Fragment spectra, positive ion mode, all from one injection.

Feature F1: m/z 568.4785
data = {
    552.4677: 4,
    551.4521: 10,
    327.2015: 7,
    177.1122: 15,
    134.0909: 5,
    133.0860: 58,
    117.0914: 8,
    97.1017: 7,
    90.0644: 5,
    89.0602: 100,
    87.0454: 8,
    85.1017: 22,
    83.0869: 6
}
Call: Tentatively CCCCCCCCCCCCCCCCOCCOCCOCCOCCOCCOCCOCCO or a related isomer (C30H62O8, [M+NH4]+). Likely class: Organooxygen compounds. RT 396 s.
Peak formulas, by exact mass: 85.1017 = C6H13+; 97.1017 = C7H13+; 117.0914 = C6H13O2+; 327.2015 = C14H31O8+; 551.4521 = C30H63O8+
Chance of each structure for C30H62O8 [M+NH4]+: CCCCCCCCCCCCCCCCOCCOCCOCCOCCOCCOCCOCCO (0.70); other (0.30)

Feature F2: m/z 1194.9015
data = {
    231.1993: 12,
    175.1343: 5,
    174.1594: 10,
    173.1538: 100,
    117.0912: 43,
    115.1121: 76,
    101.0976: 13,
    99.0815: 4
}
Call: By mass alone: 173.1538 C10H21O2+, 117.0912 C6H13O2+, 115.1121 C7H15O+. Formula: undetermined. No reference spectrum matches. RT 398 s.

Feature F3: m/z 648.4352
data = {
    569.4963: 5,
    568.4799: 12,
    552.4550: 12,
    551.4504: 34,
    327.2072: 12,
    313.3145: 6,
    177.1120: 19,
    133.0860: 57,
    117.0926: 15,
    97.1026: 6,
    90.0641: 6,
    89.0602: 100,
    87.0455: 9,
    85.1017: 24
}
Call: Tentatively CCCCCCCCCCCCCCCCOCCOCCOCCOCCOCCOCCOCCOS(=O)(=O)O or a related isomer (C30H62O11S, [M+NH4]+). This ion alone may not settle the call. RT 398 s.
Peak formulas, by exact mass: 85.1017 = C6H13+; 89.0602 = C4H9O2+; 133.0860 = C6H13O3+; 177.1120 = C8H17O4+; 551.4504 = C30H63O8+

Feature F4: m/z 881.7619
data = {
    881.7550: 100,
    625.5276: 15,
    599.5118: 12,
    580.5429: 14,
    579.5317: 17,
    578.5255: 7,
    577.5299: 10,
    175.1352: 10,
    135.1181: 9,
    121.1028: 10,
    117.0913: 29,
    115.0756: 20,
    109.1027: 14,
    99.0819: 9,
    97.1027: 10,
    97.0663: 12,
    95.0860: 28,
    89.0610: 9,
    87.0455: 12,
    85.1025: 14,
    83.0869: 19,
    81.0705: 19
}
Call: Best ion formula, uncertain: C57H101O6+. This ion alone may not settle the call. RT 398 s.

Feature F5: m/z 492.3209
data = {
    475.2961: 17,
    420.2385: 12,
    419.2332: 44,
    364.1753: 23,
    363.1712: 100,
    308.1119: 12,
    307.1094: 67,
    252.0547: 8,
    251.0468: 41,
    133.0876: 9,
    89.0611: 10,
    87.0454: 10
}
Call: [M+NH4]+ of C28H43O4P; best candidate, uncertain: bis(2,4-ditert-butylphenyl) hydrogen phosphate, CC(C)(C)c1ccc(OP(=O)(O)Oc2ccc(C(C)(C)C)cc2C(C)(C)C)c(C(C)(C)C)c1. Likely class: Organic phosphoric acids and derivatives. RT 399 s.
Peak formulas, by exact mass: 251.0468 = C12H12O4P+; 307.1094 = C16H20O4P+; 363.1712 = C20H28O4P+; 419.2332 = C24H36O4P+; 475.2961 = C28H44O4P+
Chance of each structure for C28H43O4P [M+NH4]+: bis(2,4-ditert-butylphenyl) hydrogen phosphate, CC(C)(C)c1ccc(OP(=O)(O)Oc2ccc(C(C)(C)C)cc2C(C)(C)C)c(C(C)(C)C)c1 (0.63); bis(2,6-ditert-butylphenyl) hydrogen phosphate, CC(C)(C)c1cccc(C(C)(C)C)c1OP(=O)(O)Oc1c(C(C)(C)C)cccc1C(C)(C)C (0.04); bis(3,5-ditert-butylphenyl) hydrogen phosphate, CC(C)(C)c1cc(OP(=O)(O)Oc2cc(C(C)(C)C)cc(C(C)(C)C)c2)cc(C(C)(C)C)c1 (0.03); other (0.30)

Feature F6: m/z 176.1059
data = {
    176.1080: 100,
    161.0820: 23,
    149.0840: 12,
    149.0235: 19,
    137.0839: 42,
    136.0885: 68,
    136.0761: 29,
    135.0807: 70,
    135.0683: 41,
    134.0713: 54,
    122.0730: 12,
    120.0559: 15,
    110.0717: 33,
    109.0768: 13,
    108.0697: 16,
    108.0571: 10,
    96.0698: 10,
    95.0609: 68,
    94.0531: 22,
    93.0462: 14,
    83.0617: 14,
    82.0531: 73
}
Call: Best ion formula, uncertain: C11H14NO+. This scan alone may not settle the call. RT 401 s.

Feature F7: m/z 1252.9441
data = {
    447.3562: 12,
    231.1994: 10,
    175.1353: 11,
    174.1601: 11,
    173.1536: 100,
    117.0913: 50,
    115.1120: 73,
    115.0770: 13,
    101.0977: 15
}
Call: By mass alone: 174.1601 C8H20N3O+, 117.0913 C6H13O2+, 115.1120 C7H15O+. Formula: undetermined. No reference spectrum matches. RT 401 s.

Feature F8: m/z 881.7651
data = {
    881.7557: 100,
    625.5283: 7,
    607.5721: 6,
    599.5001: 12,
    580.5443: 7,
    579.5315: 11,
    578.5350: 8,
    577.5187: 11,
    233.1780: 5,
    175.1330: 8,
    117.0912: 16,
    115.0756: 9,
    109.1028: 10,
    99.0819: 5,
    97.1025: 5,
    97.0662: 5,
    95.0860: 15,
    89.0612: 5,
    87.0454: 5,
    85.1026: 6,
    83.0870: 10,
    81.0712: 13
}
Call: By mass alone: 117.0912 C6H13O2+, 115.0756 C6H11O2+, 95.0860 C7H11+. Formula: undetermined. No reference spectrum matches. RT 404 s.

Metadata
Organism: Homo sapiens
MS platform: Q Exactive
Preparation in this study: Skin swabs extracted and analysed by untargeted LC-MS/MS on a Q Exactive.
Material: skin swab
Study: MS Person Group 2
Accession: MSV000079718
